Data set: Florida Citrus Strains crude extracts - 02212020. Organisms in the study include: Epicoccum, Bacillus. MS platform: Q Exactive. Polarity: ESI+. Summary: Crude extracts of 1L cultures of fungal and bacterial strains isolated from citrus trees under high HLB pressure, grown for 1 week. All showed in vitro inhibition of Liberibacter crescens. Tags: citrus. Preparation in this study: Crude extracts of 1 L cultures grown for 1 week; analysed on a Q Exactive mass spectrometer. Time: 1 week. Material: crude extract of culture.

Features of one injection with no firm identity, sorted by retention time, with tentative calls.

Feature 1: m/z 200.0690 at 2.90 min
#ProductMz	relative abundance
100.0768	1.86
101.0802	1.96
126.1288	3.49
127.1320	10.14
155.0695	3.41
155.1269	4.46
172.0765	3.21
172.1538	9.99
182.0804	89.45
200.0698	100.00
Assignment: Ion formula C10H11NNaO2+; adduct and structure open. Another ion of the same compound would help confirm this.

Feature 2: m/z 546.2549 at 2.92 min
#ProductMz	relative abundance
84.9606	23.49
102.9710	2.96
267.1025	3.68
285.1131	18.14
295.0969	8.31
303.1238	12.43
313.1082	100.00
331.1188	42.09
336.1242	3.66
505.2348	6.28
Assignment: Formula candidates: C29H40NO7S+ 0.13.

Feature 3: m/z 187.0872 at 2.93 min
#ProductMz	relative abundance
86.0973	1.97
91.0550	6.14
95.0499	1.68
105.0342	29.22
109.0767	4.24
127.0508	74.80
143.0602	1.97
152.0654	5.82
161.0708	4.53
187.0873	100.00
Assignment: Ion formula C11H11N2O+; adduct and structure open.

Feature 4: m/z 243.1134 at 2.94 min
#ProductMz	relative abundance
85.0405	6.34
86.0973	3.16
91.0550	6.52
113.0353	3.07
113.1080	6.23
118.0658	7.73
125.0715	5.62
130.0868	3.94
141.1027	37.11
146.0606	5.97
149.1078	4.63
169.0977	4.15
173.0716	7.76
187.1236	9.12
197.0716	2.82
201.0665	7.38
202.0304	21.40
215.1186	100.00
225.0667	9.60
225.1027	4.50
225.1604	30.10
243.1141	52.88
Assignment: Ion C14H15N2O2+, likely [M+H]+ of C14H14N2O2; structure open.
Peaks: 85.0405 C3H5N2O+ | 91.0550 C7H7+ | 118.0658 C8H8N+ | 125.0715 C6H9N2O+ | 146.0606 C9H8NO+ loss of C5H7NO | 173.0716 C10H9N2O+ loss of C4H6O | 187.1236 C12H15N2+ loss of C2O2 | 201.0665 C11H9N2O2+ loss of C3H6 | 215.1186 C13H15N2O+ loss of CO | 225.1027 C14H13N2O+ loss of H2O | 243.1141 C14H15N2O2+ precursor

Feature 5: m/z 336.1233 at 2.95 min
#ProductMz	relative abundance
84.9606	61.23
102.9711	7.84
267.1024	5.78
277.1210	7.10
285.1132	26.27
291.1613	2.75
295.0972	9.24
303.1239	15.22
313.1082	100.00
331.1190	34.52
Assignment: Likely calcium adduct ion: CaC14H22N3O4+.

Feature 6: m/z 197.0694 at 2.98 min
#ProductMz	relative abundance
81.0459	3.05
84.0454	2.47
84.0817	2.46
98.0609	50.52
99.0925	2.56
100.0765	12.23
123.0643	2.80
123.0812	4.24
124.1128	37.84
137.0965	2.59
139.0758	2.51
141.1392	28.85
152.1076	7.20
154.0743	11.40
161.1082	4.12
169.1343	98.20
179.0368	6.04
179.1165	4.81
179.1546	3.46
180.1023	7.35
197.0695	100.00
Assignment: By mass alone: 100.0765 C5H10NO+, 98.0609 C5H8NO+.

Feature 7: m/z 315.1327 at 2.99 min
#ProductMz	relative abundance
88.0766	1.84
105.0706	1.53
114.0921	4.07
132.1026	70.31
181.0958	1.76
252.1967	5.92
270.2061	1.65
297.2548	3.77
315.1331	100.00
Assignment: By mass alone: 132.1026 C6H14NO2+, 114.0921 C6H12NO+.

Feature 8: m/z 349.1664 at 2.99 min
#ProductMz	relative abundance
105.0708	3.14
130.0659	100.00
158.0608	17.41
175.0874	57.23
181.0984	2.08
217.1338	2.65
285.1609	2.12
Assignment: The ion at 175.0874 would be the monomer if this is a proton-bound dimer. By mass alone: 130.0659 C9H8N+.

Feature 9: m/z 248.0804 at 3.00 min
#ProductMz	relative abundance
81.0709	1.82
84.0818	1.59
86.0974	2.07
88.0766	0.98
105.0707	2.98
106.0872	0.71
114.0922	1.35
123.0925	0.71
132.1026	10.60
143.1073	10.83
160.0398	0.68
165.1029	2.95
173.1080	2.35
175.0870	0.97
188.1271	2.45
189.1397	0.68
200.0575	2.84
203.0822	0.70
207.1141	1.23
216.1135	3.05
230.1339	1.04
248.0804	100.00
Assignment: Ion formula C13H11N3NaO+; adduct and structure open. Another ion of the same compound would help confirm this.

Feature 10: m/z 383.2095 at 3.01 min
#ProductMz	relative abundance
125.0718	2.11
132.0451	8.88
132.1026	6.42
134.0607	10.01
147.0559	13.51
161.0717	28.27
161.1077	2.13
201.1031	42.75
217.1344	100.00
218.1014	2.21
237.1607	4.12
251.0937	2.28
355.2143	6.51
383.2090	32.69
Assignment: Formula candidates: C21H27N4O3+ 0.69. Top candidate: [M+H]+ of C21H26N4O3. Assuming C21H27N4O3+: peaks explained: 355.2143 C20H27N4O2+, 237.1607 C13H21N2O2+, 217.1344 C13H17N2O+, 201.1031 C12H13N2O+, 161.0717 C9H9N2O+, 147.0559 C8H7N2O+, 134.0607 C8H8NO+, 132.1026 C6H14NO2+, 132.0451 C8H6NO+.

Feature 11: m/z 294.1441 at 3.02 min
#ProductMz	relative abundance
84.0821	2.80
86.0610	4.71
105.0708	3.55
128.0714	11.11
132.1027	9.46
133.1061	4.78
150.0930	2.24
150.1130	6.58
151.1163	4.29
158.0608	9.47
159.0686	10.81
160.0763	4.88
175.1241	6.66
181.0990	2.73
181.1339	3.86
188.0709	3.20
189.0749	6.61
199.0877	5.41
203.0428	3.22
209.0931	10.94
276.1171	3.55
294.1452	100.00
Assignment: By mass alone: 150.1130 C6H16NO3+, 132.1027 C6H14NO2+, 128.0714 C6H10NO2+, 105.0708 C8H9+, 86.0610 C4H8NO+.

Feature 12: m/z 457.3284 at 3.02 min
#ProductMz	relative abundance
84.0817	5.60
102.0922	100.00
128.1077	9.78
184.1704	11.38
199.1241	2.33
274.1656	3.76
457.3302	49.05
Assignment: Tentative composition C24H45N2O6+.
Candidates for C24H44N2O6 [M+H]+, with the chance of each: bis[1-(2-hydroxyethyl)-2,2,6,6-tetramethylpiperidin-4-yl], CC1(C)CC(OC(=O)C(=O)OC2CC(C)(C)N(CCO)C(C)(C)C2)CC(C)(C)N1CCO (30%) | none of these (70%)
Peaks: 84.0817 C5H10N+ | 102.0922 C5H12NO+ | 128.1077 C7H14NO+ | 184.1704 C11H22NO+ | 457.3302 C24H45N2O6+ precursor

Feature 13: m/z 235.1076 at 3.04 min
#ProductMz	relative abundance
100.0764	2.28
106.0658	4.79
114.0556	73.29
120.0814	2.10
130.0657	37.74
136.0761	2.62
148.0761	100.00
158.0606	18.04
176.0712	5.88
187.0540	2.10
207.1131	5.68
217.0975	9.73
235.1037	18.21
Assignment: [M+H]+ of C12H14N2O3; best candidate, uncertain: N-[3-(2-formamidophenyl)-3-oxopropyl]acetamide, CC(=O)NCCC(=O)c1ccccc1NC=O.
Candidates for C12H14N2O3 [M+H]+, with the chance of each: N-[3-(2-formamidophenyl)-3-oxopropyl]acetamide, CC(=O)NCCC(=O)c1ccccc1NC=O (64%) | none of these (36%)
Peaks: 106.0658 C7H8N+ | 114.0556 C5H8NO2+ | 130.0657 C9H8N+ | 148.0761 C9H10NO+ loss of C3H5NO2 | 158.0606 C10H8NO+ loss of C2H7NO2 | 176.0712 C10H10NO2+ loss of C2H5NO | 207.1131 C11H15N2O2+ loss of CO | 217.0975 C12H13N2O2+ loss of H2O

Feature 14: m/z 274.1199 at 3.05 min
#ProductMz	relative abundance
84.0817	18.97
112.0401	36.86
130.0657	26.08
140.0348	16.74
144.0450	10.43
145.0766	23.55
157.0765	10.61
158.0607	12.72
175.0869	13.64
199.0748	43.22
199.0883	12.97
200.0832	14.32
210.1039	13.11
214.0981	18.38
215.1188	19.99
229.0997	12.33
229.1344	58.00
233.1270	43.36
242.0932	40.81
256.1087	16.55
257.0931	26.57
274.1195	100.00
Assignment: Ion C14H16N3O3+, likely [M+H]+ of C14H15N3O3; structure open.
Peaks: 84.0817 C5H10N+ | 112.0401 C5H6NO2+ | 130.0657 C9H8N+ | 140.0348 C6H6NO3+ | 144.0450 C9H6NO+ | 145.0766 C9H9N2+ | 157.0765 C10H9N2+ | 158.0607 C10H8NO+ | 175.0869 C10H11N2O+ loss of C4H5NO2 | 199.0748 C11H9N3O+• | 199.0883 C12H11N2O+ loss of C2H5NO2 | 200.0832 C11H10N3O+ loss of C3H6O2 | 210.1039 C13H12N3+ loss of CH2O2 + H2O | 214.0981 C12H12N3O+ loss of C2H4O2 | 215.1188 C13H15N2O+ loss of CHNO2 | 242.0932 C13H12N3O2+ loss of CH4O | 256.1087 C14H14N3O2+ loss of H2O | 257.0931 C14H13N2O3+ loss of NH3 | 274.1195 C14H16N3O3+ precursor

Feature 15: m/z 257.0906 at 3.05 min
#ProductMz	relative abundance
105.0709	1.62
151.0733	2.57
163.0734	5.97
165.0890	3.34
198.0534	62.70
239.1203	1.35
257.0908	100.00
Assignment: [M+Na]+ of C12H14N2O3; best candidate, uncertain: N-[3-(2-formamidophenyl)-3-oxopropyl]acetamide, CC(=O)NCCC(=O)c1ccccc1NC=O. Another ion of the same compound would help confirm this.
Peaks: 163.0734 C8H12NaO2+ loss of C4H2N2O | 198.0534 C10H9NNaO2+ loss of C2H5NO | 257.0908 C12H14N2NaO3+ precursor
